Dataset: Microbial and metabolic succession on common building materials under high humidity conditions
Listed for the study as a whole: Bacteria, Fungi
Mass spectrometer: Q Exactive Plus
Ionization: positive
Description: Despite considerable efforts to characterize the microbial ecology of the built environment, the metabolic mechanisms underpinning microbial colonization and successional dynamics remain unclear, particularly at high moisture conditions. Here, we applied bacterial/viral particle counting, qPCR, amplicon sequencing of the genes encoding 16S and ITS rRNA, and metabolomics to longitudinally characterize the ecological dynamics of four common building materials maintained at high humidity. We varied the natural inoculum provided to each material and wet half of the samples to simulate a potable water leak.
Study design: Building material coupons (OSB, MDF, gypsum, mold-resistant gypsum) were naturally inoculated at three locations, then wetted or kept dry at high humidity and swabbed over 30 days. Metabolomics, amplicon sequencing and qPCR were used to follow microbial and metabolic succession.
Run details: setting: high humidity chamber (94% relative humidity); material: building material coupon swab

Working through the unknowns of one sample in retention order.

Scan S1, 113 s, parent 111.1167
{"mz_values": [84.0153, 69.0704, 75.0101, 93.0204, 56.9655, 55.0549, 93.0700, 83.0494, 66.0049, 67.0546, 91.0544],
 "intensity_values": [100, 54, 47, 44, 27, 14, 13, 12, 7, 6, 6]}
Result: Tentative composition C8H15+. This scan alone may not settle the call. Some main peaks are unassigned, so the spectrum may be mixed.

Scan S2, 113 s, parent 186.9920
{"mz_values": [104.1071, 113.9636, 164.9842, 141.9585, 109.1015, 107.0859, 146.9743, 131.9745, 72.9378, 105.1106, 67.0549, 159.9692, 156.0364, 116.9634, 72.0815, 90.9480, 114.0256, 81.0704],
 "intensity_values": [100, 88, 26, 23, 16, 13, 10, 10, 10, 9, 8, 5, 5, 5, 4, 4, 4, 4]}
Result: Reads as iron adduct ion (FeC5H9NO3+). Confidence 0.86.

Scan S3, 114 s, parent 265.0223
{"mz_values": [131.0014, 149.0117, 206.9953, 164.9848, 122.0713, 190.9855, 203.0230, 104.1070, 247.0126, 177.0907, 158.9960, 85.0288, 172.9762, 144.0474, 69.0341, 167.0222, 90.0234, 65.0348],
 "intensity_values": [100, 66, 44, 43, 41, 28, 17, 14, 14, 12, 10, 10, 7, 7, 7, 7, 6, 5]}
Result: Reads as metal adduct ion. Confidence 0.57.

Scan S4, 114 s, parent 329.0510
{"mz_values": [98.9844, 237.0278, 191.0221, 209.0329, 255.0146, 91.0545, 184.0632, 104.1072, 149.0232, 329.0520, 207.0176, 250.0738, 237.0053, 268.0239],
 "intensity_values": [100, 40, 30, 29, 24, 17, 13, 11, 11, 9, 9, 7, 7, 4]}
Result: Low-mass fragments fit 104.1072 C5H14NO+, 91.0545 C7H7+. Possible markers: 91.0545 (benzyl or tropylium). No formula scored well. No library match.

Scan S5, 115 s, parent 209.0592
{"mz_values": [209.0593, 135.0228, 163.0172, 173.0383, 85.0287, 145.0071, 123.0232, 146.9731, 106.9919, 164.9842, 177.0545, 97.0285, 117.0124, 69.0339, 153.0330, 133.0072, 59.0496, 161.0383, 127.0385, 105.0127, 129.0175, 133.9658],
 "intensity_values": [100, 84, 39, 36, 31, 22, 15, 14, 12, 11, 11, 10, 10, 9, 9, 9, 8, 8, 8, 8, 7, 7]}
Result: Precursor loses 2 H2O to 173.0383, C2H6O to 163.0172. Low-mass fragments fit 85.0287 C4H5O2+, 69.0339 C4H5O+, 59.0496 C3H7O+. Ranked ion formulas (unconfirmed): C14H9O2+ (58% of fragment height); C6H13N2O4S+ (74% of fragment height). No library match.

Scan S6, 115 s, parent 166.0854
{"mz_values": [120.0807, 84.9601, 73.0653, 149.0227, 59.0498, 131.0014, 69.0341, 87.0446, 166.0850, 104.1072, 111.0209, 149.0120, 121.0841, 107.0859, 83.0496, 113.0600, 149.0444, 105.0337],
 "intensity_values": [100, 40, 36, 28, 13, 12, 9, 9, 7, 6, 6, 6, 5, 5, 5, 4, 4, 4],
 "label": ["C8H10N+ phenylalanine immonium", "", "C4H9O+ (loss of C5H3NO)", "", "C3H7O+ (loss of C6H5NO)", "", "C4H5O+ (loss of C5H7NO)", "C4H7O2+ (loss of C5H5N)", "precursor", "", "", "", "", "C8H11+ (loss of CHNO2)", "C5H7O+ (loss of C4H5NO)", "C6H9O2+ (loss of C3H3N)", "", "C7H5O+ (loss of C2H7NO)"]}
Result: [M+H]+ of C9H11NO2, probably Phenylalanine, NC(Cc1ccccc1)C(=O)O. Confidence 0.84.
Possible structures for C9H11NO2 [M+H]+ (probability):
  84% Phenylalanine, NC(Cc1ccccc1)C(=O)O
  16% not listed

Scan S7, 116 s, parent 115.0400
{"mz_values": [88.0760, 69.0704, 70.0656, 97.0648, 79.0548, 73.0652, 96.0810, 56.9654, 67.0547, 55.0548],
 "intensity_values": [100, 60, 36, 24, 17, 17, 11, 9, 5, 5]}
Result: Low-mass fragments fit 67.0547 C5H7+. No formula scored well. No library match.

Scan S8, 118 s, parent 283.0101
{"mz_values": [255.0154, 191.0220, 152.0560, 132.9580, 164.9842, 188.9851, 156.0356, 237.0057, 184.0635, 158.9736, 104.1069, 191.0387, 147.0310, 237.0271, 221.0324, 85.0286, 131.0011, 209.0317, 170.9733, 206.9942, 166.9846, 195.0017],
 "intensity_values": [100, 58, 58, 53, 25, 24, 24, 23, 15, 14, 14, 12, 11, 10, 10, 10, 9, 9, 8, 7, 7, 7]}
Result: Reads as inorganic or metal-containing ion. This scan alone may not settle the call. Confidence 0.78.
